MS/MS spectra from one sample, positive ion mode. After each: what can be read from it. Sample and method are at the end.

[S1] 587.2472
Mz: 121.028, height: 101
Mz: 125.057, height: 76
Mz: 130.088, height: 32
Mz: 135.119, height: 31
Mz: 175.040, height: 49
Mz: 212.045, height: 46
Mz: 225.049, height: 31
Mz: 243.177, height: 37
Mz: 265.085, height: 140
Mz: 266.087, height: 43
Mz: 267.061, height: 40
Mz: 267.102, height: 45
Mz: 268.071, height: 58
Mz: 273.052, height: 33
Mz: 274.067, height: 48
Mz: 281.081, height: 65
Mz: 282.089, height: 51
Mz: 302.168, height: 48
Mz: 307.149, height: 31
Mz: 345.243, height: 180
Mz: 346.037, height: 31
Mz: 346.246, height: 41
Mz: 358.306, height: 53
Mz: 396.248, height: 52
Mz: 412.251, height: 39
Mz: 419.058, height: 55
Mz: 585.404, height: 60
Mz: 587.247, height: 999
No confident match or formula. Observed at 634 s.

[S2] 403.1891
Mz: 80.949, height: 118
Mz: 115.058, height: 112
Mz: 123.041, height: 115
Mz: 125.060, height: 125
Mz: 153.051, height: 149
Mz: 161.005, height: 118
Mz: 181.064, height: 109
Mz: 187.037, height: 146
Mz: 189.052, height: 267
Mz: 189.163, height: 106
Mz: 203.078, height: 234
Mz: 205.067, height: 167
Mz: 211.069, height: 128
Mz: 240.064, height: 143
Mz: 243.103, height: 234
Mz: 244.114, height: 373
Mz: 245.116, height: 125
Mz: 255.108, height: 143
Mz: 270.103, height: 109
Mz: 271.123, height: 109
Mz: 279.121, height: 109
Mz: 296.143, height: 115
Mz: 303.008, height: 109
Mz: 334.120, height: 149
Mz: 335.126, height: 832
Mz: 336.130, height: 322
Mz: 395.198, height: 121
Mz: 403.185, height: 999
Mass differences fit C5H8 to 335.126. Fragments with one fitting formula: 125.060 C7H9O2+. Observed at 634 s.

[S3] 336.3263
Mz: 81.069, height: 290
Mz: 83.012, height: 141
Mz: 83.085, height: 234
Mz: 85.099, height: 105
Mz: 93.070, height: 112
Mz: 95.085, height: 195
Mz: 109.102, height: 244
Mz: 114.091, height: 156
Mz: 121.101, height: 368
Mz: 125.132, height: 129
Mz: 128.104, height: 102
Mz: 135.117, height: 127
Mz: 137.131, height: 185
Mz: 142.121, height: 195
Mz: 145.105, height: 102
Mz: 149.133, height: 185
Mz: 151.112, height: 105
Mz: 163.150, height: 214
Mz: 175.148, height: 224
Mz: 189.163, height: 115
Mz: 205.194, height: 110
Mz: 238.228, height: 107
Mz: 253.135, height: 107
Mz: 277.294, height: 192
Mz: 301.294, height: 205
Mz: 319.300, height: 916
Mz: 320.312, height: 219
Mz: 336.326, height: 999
Likely the lipid FA 22:2 amide (C22H41NO, [M+H]+). Observed at 635 s.
Assigned peaks: m/z 336.326 C22H42NO+ (precursor); m/z 319.300 C22H39O+; m/z 205.194 C15H25+; m/z 175.148 C13H19+; m/z 151.112 C10H15O+; m/z 149.133 C11H17+; m/z 135.117 C10H15+; m/z 125.132 C9H17+; m/z 121.101 C9H13+; m/z 114.091 C6H12NO+; m/z 95.085 C7H11+; m/z 93.070 C7H9+; m/z 83.085 C6H11+; m/z 81.069 C6H9+

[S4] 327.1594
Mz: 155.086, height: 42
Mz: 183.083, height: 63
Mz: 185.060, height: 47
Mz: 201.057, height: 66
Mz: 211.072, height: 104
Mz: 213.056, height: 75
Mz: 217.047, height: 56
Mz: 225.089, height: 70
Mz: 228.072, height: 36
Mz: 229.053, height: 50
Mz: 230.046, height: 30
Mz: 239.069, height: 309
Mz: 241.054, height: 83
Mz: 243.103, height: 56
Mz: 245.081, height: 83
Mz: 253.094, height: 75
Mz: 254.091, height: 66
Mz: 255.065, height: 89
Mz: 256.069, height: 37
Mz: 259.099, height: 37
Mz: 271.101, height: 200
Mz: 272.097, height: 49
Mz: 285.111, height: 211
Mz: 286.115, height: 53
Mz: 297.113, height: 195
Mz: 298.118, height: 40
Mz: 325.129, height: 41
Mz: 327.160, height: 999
The ion is C20H23O4+. A better scan would help confirm this. Observed at 636 s.

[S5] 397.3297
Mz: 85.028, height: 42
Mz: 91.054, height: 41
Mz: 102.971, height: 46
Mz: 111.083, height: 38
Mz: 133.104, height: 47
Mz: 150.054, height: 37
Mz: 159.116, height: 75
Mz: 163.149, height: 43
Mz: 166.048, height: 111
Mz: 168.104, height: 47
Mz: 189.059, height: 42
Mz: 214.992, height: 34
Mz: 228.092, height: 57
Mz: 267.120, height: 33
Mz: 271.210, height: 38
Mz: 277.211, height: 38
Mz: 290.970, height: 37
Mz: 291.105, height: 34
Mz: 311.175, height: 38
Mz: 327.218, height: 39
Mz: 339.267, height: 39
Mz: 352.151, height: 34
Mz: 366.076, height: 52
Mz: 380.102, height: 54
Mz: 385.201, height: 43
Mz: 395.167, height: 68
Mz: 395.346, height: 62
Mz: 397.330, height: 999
Fragments with one fitting formula: 91.054 C7H7+, 85.028 C4H5O2+. Possible markers: 91.054 (benzyl or tropylium). Observed at 636 s.

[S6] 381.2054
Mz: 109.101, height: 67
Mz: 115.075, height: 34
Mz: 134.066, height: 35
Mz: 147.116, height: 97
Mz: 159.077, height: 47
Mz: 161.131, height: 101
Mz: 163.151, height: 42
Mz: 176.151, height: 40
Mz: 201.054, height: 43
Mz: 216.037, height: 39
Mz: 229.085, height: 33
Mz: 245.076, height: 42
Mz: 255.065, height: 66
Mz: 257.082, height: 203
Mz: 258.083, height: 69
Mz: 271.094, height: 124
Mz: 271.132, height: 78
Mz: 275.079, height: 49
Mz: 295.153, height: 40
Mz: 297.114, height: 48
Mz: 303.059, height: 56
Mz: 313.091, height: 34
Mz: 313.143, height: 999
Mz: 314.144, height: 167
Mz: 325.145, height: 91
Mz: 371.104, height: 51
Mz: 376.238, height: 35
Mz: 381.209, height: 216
Ion formula probably C24H29O4+. Observed at 637 s.
Assigned peaks: m/z 381.209 C24H29O4+ (precursor); m/z 313.143 C19H21O4+; m/z 271.132 C17H19O3+; m/z 255.065 C15H11O4+; m/z 201.054 C12H9O3+; m/z 147.116 C11H15+; m/z 109.101 C8H13+

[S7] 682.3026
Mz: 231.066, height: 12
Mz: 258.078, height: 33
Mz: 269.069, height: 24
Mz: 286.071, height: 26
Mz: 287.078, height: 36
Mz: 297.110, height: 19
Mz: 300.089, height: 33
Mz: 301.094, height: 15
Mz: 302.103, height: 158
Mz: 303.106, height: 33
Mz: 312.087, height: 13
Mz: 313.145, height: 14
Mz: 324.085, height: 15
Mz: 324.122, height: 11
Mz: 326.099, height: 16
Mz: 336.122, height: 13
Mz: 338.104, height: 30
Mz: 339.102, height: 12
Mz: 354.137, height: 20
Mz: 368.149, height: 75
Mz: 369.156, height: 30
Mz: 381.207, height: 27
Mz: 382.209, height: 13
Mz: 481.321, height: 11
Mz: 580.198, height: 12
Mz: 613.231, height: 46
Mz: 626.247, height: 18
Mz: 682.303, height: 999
Likely formula C40H43NO9 ([M+H]+, ion C40H44NO9+). Likely class: Quinolines and derivatives. Observed at 640 s.
Candidates for C40H43NO9 [M+H]+, with the chance of each: C=CC(C)(C)c1cc2c(O)c3c(c(C(C)(C)C=C)c2oc1=O)OC(C)(C)CC3c1c(OC)cc(O)c2c(=O)c3ccc(OC)c(OC)c3[nH]c12: 48%; other: 52%
Assigned peaks: m/z 682.303 C40H44NO9+ (precursor); m/z 613.231 C35H35NO9+•; m/z 580.198 C34H30NO8+; m/z 381.207 C24H29O4+; m/z 369.156 C18H25O8+; m/z 368.149 C21H22NO5+; m/z 339.102 C23H15O3+; m/z 336.122 C20H18NO4+; m/z 326.099 C15H18O8+•; m/z 324.122 C19H18NO4+; m/z 312.087 C17H14NO5+; m/z 302.103 C16H16NO5+; m/z 287.078 C15H13NO5+•; m/z 286.071 C15H12NO5+; m/z 269.069 C15H11NO4+•

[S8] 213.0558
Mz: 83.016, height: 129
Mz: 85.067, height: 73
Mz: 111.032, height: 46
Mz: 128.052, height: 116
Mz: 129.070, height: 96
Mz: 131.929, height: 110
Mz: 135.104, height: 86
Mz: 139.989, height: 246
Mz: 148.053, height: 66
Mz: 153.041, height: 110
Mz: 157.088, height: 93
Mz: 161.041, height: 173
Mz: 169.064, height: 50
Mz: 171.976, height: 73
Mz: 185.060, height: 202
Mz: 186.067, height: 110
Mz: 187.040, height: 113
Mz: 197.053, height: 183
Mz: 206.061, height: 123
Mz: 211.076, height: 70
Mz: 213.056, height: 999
Ion formula probably C13H9O3+. A better scan would help confirm this. Observed at 642 s.

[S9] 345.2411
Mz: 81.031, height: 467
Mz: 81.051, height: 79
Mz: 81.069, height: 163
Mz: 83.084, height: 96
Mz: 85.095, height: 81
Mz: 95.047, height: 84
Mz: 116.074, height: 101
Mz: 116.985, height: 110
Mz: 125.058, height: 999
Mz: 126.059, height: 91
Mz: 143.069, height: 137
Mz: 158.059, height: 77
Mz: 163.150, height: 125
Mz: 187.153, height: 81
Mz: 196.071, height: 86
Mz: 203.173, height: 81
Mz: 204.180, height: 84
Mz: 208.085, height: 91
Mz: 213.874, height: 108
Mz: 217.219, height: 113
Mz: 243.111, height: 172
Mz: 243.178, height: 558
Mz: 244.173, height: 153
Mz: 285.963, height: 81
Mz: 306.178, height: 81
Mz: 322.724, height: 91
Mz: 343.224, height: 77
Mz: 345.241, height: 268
Ion formula probably C20H34NaO3+. A better scan would help confirm this. Observed at 646 s.
Assigned peaks: m/z 345.241 C20H34NaO3+ (precursor); m/z 125.058 C5H10NaO2+; m/z 95.047 C4H8NaO+; m/z 83.084 C6H11+; m/z 81.069 C6H9+; m/z 81.031 C3H6NaO+

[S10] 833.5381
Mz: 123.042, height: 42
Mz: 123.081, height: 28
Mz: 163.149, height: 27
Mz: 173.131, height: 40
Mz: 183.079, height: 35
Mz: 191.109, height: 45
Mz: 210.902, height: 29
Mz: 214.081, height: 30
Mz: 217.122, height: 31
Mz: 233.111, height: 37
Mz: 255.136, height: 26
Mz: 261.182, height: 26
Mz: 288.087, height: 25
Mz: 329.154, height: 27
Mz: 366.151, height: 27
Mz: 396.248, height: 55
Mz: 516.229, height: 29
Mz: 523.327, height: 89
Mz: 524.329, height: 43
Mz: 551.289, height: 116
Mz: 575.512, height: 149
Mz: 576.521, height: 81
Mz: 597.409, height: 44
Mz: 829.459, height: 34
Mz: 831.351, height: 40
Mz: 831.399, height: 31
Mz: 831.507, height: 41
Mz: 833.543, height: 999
Fragments with one fitting formula: 123.081 C8H11O+. Observed at 647 s.

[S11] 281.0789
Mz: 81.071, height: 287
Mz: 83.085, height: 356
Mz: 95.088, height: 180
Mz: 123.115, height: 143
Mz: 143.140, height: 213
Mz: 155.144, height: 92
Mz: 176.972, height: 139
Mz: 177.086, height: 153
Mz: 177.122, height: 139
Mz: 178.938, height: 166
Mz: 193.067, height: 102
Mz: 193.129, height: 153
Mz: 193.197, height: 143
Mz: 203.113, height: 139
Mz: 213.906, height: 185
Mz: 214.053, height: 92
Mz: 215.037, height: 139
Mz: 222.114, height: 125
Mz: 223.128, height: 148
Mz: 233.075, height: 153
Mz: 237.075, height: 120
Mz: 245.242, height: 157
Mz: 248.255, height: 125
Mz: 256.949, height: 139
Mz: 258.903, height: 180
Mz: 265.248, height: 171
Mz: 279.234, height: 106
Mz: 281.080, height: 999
Mass differences fit CH4S to 233.075. Fragments with one fitting formula: 83.085 C6H11+, 81.071 C6H9+. Observed at 648 s.

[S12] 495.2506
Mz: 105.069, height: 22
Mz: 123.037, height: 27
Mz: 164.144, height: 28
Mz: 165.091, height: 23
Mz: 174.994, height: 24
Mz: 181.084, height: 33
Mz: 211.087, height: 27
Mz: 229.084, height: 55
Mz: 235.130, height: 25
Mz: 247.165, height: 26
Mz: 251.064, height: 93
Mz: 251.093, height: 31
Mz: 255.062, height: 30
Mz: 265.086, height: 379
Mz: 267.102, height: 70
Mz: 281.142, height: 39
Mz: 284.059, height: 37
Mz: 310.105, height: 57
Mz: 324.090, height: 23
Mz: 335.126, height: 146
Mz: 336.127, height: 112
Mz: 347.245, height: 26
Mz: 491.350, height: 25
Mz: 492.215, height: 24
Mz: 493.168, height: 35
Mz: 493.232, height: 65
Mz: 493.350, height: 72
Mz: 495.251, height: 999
Fragments with one fitting formula: 164.144 C11H18N+, 105.069 C8H9+. Observed at 648 s.

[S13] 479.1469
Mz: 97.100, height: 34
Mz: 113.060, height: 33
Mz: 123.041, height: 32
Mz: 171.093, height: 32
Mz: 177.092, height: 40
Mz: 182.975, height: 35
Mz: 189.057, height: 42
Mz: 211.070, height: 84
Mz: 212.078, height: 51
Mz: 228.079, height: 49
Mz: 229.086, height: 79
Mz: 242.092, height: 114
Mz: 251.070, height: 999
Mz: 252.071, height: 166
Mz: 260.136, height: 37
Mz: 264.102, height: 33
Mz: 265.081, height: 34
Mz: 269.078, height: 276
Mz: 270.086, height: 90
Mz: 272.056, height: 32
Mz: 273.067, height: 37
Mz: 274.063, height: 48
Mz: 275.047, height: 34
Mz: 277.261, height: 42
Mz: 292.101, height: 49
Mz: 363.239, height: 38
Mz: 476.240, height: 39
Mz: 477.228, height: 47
Ion formula probably C28H24NaO6+. A better scan would help confirm this. Observed at 648 s.
Assigned peaks: m/z 269.078 C14H14NaO4+; m/z 251.070 C16H11O3+; m/z 242.092 C13H15NaO3+•; m/z 229.086 C14H13O3+; m/z 177.092 C11H13O2+

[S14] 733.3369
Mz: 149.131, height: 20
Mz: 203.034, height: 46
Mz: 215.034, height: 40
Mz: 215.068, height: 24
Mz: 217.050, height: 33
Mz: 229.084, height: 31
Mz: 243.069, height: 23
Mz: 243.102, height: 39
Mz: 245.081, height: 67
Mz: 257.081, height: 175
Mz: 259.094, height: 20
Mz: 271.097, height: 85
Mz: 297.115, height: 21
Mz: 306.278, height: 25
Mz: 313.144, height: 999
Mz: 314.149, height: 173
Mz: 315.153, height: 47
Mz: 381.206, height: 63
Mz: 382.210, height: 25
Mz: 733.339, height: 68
Ion formula probably C45H49O9+. Observed at 650 s.
Assigned peaks: m/z 733.339 C45H49O9+ (precursor); m/z 381.206 C24H29O4+; m/z 313.144 C19H21O4+; m/z 271.097 C16H15O4+; m/z 257.081 C15H13O4+; m/z 245.081 C14H13O4+; m/z 215.034 C12H7O4+; m/z 203.034 C11H7O4+

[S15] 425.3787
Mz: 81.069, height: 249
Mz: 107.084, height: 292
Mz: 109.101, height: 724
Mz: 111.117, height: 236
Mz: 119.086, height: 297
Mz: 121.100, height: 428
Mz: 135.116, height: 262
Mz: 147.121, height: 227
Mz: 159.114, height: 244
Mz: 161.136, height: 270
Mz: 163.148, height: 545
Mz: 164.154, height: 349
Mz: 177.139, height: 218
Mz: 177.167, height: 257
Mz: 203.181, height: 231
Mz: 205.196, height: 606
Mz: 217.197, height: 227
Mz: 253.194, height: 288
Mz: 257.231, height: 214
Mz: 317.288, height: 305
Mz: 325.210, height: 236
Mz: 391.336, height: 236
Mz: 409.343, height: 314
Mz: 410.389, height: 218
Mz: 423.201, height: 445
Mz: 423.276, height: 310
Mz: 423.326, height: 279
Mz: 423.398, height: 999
Ion formula probably C30H49O+. Observed at 651 s.

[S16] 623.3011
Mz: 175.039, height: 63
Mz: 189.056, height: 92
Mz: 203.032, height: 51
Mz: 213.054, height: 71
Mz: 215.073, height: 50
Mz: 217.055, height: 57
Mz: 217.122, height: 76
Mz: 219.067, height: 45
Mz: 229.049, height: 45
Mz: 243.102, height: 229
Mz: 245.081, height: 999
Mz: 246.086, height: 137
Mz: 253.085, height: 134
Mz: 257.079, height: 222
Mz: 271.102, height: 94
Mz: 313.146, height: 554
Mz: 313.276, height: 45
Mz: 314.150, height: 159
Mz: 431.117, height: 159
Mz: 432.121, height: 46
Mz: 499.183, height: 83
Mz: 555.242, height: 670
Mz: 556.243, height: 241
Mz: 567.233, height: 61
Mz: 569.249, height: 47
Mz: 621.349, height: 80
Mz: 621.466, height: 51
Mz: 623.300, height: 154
The ion is C39H43O7+. This ion alone may not settle the call. Observed at 652 s.

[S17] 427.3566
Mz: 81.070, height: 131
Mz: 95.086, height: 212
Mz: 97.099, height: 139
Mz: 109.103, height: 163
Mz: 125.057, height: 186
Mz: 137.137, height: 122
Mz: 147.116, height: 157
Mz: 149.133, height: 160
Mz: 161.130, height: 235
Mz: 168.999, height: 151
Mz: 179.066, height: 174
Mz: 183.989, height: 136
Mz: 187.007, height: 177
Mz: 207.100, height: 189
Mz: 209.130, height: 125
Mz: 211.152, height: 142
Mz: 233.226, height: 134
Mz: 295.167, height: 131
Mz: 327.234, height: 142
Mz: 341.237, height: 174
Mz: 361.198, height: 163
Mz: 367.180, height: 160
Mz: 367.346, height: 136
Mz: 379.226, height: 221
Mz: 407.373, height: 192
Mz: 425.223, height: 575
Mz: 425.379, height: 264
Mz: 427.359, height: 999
The ion is C29H47O2+. A better scan would help confirm this. Much of the strong signal is not assigned to this ion. Observed at 654 s.

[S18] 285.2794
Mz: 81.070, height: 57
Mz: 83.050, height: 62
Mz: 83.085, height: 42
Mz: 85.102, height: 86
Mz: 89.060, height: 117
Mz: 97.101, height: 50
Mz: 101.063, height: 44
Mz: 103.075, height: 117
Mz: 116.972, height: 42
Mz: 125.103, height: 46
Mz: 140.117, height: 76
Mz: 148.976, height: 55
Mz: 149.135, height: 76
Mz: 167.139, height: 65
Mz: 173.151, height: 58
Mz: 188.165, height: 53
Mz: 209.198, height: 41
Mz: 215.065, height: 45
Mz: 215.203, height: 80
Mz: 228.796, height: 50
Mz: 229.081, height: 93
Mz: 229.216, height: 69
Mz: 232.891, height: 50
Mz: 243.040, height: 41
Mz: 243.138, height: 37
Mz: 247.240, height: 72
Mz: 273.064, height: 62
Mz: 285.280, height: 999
The ion is C18H37O2+. Observed at 655 s.

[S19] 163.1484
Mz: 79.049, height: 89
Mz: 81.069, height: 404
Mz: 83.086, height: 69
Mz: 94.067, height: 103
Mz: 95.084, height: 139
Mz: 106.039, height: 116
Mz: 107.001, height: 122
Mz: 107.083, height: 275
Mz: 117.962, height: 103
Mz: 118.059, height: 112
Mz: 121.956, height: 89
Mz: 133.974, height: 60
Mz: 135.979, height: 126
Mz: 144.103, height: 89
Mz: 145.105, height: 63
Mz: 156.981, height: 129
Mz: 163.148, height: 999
Ion formula probably C12H19+. Observed at 657 s.

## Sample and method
Sample origin: Citrus sinensis
MS platform: maXis 4G
Preparation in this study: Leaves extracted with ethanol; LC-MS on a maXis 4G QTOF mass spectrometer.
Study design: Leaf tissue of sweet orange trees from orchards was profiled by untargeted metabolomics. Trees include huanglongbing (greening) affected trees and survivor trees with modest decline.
Material: leaf
Method: maXis 4G LC-MS
Extract: ethanol
Dataset: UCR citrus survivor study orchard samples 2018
